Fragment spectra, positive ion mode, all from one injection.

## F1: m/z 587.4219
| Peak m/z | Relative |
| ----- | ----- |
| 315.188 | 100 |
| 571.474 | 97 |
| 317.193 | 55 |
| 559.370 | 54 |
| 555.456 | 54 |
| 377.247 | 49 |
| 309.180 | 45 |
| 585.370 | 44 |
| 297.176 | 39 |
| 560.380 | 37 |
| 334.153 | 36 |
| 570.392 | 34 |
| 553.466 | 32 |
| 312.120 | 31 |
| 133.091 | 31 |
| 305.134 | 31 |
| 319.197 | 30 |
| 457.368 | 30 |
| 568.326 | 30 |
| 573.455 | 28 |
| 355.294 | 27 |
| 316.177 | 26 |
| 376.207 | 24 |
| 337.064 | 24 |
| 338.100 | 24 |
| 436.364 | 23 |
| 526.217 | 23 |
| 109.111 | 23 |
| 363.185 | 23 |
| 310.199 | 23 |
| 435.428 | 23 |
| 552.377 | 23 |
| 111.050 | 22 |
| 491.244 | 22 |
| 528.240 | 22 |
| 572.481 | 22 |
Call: Neutral losses: NH3 to 570.392, H2O + NH3 to 552.377. Elutes at 1357 s.

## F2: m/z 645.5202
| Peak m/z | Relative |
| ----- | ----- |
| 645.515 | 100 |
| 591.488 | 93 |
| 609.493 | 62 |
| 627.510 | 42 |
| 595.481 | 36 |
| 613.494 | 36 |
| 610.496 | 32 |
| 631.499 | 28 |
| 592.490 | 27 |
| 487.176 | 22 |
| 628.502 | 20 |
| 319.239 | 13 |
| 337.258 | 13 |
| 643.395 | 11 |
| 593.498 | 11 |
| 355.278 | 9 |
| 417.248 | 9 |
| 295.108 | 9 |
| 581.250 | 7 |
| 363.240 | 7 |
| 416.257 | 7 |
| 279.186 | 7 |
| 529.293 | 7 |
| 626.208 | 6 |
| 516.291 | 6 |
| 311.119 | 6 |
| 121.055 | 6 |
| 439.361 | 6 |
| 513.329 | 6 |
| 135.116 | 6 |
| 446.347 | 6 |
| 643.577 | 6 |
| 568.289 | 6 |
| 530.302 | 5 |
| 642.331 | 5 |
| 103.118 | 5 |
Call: Neutral losses: H2O to 627.510, CH4O to 613.494, 2 H2O to 609.493, 3 H2O to 591.488. Elutes at 1360 s.

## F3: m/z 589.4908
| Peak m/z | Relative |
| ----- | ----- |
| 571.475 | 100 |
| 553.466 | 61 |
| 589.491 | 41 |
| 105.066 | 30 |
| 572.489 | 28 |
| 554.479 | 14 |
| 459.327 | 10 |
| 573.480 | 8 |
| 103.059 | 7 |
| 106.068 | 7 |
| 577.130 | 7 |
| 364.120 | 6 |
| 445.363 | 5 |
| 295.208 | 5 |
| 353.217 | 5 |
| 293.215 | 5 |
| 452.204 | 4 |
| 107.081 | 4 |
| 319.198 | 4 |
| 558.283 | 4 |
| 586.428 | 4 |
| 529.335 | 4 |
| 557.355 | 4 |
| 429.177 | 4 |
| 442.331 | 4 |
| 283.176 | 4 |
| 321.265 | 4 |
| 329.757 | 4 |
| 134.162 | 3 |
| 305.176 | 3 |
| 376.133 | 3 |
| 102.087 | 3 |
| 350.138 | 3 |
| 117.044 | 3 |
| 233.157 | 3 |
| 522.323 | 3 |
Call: Neutral losses: H2O to 571.475, 2 H2O to 553.466. Elutes at 1385 s.

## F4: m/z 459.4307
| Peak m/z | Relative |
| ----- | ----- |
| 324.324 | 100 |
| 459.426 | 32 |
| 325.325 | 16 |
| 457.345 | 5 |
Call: Tentative formulas, best first: C30H55N2O+, score 0.16. Elutes at 1386 s.

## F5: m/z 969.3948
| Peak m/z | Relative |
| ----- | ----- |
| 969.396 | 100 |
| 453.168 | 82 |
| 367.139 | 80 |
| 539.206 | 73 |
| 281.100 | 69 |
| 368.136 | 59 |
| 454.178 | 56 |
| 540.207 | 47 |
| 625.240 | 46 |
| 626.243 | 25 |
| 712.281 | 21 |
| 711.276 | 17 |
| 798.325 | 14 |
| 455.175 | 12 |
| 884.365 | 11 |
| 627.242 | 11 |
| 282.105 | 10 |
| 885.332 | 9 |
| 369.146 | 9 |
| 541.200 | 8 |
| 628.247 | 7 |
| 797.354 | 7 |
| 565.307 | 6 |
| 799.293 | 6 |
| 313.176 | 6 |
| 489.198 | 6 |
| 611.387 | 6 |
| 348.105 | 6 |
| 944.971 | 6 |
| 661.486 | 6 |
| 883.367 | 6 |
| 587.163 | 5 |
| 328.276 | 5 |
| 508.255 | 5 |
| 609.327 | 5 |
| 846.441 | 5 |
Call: Likely formula C44H66O22 ([M+Na]+, ion C44H66NaO22+). (p = 0.79). Elutes at 1417 s.
Chance of each structure for C44H66O22 [M+Na]+: CC1CC(=O)OC(C)CC(=O)OC(C)CC(=O)OC(C)CC(=O)OC(C)CC(=O)OC(C)CC(=O)OC(C)CC(=O)OC(C)CC(=O)OC(C)CC(=O)OC(C)CC(=O)OC(C)CC(=O)O1 (in silico) (0.18); other (0.82)
Annotated peaks: m/z 367.139 C18H23O8+; m/z 969.396 C44H66NaO22+ (precursor)

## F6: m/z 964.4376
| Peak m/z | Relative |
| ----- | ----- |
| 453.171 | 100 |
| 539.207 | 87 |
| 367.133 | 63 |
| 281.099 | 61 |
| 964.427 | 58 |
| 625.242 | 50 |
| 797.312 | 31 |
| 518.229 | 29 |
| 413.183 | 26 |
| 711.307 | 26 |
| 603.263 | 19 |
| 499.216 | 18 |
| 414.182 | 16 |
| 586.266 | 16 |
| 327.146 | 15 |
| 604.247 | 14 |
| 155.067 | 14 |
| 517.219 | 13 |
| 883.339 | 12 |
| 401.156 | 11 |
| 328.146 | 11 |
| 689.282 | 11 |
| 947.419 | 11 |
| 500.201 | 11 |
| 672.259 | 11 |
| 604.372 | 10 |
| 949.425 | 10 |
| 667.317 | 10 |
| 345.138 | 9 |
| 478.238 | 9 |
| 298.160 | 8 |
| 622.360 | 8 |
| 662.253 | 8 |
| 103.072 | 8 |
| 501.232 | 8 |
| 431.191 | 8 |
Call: Best ion formula, uncertain: C44H70NO22+. Another ion of the same compound would help confirm this. (p = 0.82). Elutes at 1418 s.
Annotated peaks: m/z 281.099 C14H17O6+; m/z 345.138 C12H25O11+; m/z 414.182 C30H24NO+; m/z 431.191 C20H31O10+; m/z 499.216 C24H35O11+; m/z 501.232 C24H37O11+; m/z 518.229 C34H32NO4+; m/z 539.207 C26H35O12+; m/z 586.266 C24H44NO15+; m/z 603.263 C28H43O14+; m/z 604.372 C30H54NO11+; m/z 625.242 C30H41O14+; m/z 662.253 C25H44NO19+; m/z 667.317 C30H51O16+; m/z 689.282 C28H49O19+; m/z 711.307 C31H51O18+; m/z 797.312 C34H53O21+ (loss of C10H17NO); m/z 947.419 C44H67O22+ (loss of NH3); m/z 964.427 C44H70NO22+ (precursor)

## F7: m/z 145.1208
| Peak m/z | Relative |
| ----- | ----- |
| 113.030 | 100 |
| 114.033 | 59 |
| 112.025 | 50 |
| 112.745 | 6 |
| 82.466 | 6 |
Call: Best ion formula, uncertain: C8H17O2+. A better scan would help confirm this. Some main peaks are unassigned, so the spectrum may be mixed. Elutes at 1433 s.

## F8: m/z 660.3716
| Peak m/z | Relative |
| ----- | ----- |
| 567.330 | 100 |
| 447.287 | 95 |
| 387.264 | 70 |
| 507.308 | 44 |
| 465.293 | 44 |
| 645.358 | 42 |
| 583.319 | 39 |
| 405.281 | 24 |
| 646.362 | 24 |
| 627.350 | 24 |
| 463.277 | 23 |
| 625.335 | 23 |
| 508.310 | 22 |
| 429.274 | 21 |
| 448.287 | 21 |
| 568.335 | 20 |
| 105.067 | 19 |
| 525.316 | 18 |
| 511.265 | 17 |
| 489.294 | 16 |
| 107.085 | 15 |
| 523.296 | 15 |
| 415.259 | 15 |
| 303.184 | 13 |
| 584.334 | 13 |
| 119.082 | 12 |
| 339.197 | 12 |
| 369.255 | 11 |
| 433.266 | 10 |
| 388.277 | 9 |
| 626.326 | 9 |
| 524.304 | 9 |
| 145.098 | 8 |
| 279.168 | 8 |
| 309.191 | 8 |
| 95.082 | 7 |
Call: Tentative formulas, best first: C34H55NNaO10+, score 0.10; C43H50NO5+, score 0.09; C36H54NO10+, score 0.09. Neutral losses: H2O + NH3 to 625.335. Elutes at 1437 s.

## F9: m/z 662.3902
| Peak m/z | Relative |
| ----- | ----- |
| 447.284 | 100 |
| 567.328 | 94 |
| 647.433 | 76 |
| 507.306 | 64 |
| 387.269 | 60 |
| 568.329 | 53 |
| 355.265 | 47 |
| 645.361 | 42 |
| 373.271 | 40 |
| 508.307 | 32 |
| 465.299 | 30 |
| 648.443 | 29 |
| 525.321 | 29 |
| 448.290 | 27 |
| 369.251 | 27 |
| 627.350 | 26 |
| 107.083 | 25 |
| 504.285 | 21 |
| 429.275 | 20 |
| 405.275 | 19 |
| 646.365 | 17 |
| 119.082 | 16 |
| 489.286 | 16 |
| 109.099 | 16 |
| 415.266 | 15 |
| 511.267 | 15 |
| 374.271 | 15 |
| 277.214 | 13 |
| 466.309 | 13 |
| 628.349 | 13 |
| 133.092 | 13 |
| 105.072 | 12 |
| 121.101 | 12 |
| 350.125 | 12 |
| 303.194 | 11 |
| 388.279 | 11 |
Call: Best ion formula, uncertain: C36H56NO10+. (p = 0.59). Elutes at 1440 s.
Annotated peaks: m/z 109.099 C8H13+; m/z 121.101 C9H13+; m/z 277.214 C18H29O2+; m/z 303.194 C19H27O3+; m/z 350.125 C17H20NO7+; m/z 355.265 C24H35O2+; m/z 373.271 C24H37O3+; m/z 374.271 C23H36NO3+; m/z 387.269 C21H39O6+; m/z 405.275 C28H37O2+; m/z 415.266 C22H39O7+; m/z 489.286 C28H41O7+ (loss of C8H15NO3); m/z 525.321 C32H45O6+ (loss of C4H11NO4); m/z 567.328 C34H47O7+ (loss of C2H9NO3); m/z 568.329 C33H46NO7+ (loss of C3H10O3); m/z 627.350 C36H51O9+ (loss of H2O + NH3); m/z 628.349 C35H50NO9+ (loss of CH6O); m/z 645.361 C36H53O10+ (loss of NH3)

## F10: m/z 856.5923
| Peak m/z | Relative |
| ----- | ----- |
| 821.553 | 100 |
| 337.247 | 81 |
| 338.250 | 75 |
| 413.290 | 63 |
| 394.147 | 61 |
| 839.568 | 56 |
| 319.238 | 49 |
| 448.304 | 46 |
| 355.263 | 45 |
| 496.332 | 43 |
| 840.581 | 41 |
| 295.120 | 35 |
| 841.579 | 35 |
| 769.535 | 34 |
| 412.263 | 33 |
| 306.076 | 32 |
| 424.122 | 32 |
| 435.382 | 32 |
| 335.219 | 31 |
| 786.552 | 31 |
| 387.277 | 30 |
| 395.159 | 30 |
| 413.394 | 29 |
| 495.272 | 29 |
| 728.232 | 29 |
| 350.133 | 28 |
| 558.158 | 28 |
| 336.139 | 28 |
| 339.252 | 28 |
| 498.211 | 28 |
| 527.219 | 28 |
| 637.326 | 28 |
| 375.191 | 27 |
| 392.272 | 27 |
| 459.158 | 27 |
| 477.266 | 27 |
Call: Neutral losses: NH3 to 839.568, H2O + NH3 to 821.553. Elutes at 1450 s.

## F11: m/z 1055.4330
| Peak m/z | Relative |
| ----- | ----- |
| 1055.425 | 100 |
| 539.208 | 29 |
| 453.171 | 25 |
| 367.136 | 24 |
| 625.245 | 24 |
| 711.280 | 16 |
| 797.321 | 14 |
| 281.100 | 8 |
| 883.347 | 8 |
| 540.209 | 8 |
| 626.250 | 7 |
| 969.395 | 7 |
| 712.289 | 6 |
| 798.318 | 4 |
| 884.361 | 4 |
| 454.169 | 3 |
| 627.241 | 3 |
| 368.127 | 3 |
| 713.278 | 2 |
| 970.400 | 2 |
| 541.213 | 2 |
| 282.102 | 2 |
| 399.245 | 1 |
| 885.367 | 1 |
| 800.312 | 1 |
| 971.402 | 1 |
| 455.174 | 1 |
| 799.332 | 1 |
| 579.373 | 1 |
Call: Best ion formula, uncertain: C48H72NaO24+. (p = 0.76). Elutes at 1455 s.
Annotated peaks: m/z 399.245 C23H36NaO4+; m/z 1055.425 C48H72NaO24+ (precursor)

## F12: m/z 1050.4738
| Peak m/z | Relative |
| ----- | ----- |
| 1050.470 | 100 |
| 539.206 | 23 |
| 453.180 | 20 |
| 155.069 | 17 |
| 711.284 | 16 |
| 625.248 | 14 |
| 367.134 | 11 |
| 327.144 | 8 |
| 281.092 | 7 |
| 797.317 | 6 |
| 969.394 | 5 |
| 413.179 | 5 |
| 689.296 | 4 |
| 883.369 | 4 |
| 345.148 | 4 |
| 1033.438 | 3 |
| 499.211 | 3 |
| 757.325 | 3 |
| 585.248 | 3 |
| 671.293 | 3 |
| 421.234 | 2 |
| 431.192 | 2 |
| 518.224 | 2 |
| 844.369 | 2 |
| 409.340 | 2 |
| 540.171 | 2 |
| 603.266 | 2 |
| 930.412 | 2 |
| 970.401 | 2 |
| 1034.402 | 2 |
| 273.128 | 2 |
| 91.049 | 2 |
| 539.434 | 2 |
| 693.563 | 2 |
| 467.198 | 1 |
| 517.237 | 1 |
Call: Best ion formula, uncertain: C48H76NO24+. Class: Carboxylic acids and derivatives. Another ion of the same compound would help confirm this. (p = 0.75). Elutes at 1456 s.
Annotated peaks: m/z 155.069 C8H11O3+; m/z 273.128 C20H17O+; m/z 281.092 C21H13O+; m/z 327.144 C16H23O7+; m/z 345.148 C23H21O3+; m/z 409.340 C29H45O+; m/z 413.179 C20H29O9+; m/z 421.234 C27H33O4+; m/z 518.224 C23H36NO12+; m/z 585.248 C28H41O13+; m/z 603.266 C28H43O14+; m/z 883.369 C39H63O22+ (loss of C9H13NO2); m/z 969.394 C46H65O22+ (loss of C2H11NO2); m/z 1033.438 C48H73O24+ (loss of NH3); m/z 1050.470 C48H76NO24+ (precursor)

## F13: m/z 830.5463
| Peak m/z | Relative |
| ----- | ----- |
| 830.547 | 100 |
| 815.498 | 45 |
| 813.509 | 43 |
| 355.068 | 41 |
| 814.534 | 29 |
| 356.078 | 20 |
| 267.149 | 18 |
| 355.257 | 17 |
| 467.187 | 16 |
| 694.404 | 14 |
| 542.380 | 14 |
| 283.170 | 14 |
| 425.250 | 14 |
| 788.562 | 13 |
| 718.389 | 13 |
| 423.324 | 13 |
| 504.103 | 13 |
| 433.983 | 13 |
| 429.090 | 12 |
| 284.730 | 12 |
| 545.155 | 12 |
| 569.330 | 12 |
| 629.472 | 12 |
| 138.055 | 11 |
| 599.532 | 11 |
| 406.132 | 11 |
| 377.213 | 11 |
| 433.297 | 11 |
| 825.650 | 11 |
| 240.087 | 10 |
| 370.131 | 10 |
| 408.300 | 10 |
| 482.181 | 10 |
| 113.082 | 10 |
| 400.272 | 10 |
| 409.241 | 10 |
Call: Neutral losses: NH3 to 813.509. Elutes at 1457 s.

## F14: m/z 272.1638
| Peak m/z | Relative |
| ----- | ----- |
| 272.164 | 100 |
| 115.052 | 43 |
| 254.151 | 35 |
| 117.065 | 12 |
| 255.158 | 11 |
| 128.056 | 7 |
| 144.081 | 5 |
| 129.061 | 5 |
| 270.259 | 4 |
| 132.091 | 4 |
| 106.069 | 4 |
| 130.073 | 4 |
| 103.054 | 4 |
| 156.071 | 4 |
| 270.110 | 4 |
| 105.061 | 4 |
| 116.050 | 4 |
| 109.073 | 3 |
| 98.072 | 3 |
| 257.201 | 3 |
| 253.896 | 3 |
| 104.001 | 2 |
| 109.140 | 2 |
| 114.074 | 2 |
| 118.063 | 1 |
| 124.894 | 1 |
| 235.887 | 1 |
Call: Best ion formula, uncertain: C17H22NO2+. (p = 0.57). Elutes at 1458 s.
Annotated peaks: m/z 103.054 C8H7+ (loss of C9H15NO2); m/z 115.052 C9H7+ (loss of C8H15NO2); m/z 116.050 C8H6N+ (loss of C9H16O2); m/z 144.081 C10H10N+ (loss of C7H12O2); m/z 254.151 C17H20NO+ (loss of H2O); m/z 272.164 C17H22NO2+ (precursor)

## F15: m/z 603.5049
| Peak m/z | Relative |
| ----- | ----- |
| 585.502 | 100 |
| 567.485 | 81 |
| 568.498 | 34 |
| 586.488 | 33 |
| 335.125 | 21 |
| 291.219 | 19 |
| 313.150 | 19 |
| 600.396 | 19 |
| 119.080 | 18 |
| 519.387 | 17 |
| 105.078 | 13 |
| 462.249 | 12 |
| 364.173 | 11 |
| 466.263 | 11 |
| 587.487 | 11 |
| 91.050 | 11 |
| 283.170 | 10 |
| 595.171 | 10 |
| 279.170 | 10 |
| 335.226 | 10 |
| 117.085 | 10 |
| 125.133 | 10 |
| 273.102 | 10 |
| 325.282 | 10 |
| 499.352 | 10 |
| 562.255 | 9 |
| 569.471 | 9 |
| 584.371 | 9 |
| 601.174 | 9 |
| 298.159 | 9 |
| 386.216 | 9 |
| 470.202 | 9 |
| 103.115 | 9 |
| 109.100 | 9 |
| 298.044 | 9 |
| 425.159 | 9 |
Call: Neutral losses: 2 H2O to 567.485. By mass alone: 125.133 C9H17+. Elutes at 1467 s.

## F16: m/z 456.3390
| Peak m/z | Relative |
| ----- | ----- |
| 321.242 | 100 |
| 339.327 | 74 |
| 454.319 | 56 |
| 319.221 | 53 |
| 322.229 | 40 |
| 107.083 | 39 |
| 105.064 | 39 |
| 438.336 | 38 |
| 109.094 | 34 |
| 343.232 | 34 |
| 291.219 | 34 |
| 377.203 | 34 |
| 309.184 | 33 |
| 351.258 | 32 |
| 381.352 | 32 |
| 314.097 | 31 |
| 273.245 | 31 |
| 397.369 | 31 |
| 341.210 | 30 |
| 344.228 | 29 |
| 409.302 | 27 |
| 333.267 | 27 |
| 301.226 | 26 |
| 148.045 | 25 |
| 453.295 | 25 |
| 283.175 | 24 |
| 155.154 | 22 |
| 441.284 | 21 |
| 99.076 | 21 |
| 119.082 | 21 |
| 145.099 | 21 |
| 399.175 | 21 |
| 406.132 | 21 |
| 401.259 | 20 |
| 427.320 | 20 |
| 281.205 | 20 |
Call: By mass alone: 155.154 C9H19N2+, 105.064 C3H9N2O2+. Elutes at 1469 s.

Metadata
Sample origin: Streptomyces fradiae
Mass spectrometer: micrOTOF-Q II
Preparation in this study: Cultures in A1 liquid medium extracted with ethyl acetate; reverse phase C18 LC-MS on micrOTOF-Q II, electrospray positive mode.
This injection: material: bacterial culture extract; method: C18 reverse phase, ESI positive, micrOTOF-Q II; extract: ethyl acetate; medium: A1 liquid medium; insecticidal activity class: A
Title: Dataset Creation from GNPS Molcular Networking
